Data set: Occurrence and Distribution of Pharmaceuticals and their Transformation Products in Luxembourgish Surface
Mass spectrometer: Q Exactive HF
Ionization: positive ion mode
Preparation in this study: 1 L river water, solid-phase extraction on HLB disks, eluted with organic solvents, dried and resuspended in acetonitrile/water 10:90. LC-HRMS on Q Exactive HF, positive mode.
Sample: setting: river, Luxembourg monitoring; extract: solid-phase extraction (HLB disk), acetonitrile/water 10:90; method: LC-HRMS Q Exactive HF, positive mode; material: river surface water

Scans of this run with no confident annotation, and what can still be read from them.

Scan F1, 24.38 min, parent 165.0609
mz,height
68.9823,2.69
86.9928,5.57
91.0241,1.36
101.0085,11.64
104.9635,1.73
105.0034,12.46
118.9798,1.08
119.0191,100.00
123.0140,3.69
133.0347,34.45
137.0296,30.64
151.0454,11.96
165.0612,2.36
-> Reads as magnesium adduct ion (MgC4H13O5+). Estimated probability 0.94.

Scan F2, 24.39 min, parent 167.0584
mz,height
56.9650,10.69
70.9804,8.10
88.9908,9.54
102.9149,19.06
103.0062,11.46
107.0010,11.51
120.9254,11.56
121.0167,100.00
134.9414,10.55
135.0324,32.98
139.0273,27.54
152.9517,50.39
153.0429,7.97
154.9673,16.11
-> Reads as magnesium adduct ion (MgC4H15O3S+). Estimated probability 0.55.

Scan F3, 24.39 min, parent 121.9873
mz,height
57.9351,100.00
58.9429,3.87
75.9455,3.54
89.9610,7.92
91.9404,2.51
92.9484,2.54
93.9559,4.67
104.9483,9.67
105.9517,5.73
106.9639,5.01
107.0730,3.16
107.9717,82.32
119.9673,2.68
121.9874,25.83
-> Reads as inorganic or metal-containing ion. Estimated probability 0.80.

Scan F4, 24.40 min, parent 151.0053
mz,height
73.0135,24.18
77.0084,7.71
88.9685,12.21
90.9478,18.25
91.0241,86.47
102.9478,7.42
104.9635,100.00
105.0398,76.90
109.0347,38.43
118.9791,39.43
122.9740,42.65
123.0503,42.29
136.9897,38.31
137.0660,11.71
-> Reads as iron adduct ion (FeC3H11O3+). A better scan would help confirm this. Estimated probability 0.95.

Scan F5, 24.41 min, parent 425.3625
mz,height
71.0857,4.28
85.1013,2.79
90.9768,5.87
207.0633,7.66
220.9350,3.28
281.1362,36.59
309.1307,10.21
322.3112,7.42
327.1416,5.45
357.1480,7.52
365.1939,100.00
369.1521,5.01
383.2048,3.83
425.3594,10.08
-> Ion formula C26H49O4+; adduct and structure open. This ion alone may not settle the call. Some main peaks are unassigned, so the spectrum may be mixed.

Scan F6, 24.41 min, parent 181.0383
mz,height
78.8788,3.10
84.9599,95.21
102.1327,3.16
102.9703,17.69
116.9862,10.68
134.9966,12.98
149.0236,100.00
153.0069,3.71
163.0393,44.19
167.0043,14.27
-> Reads as calcium adduct ion (CaC4H13O5+). Estimated probability 0.87.

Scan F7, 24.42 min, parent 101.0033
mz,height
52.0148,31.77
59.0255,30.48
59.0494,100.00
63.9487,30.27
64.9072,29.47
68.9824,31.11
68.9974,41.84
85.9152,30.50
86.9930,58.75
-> Ion formula C2H6NaOS+; adduct and structure open. This ion alone may not settle the call.

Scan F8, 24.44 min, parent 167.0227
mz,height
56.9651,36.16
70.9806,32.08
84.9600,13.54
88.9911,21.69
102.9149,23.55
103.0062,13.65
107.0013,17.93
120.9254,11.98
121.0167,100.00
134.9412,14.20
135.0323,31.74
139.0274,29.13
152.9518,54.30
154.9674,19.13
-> Reads as calcium adduct ion (CaC3H11O5+). Estimated probability 0.58.
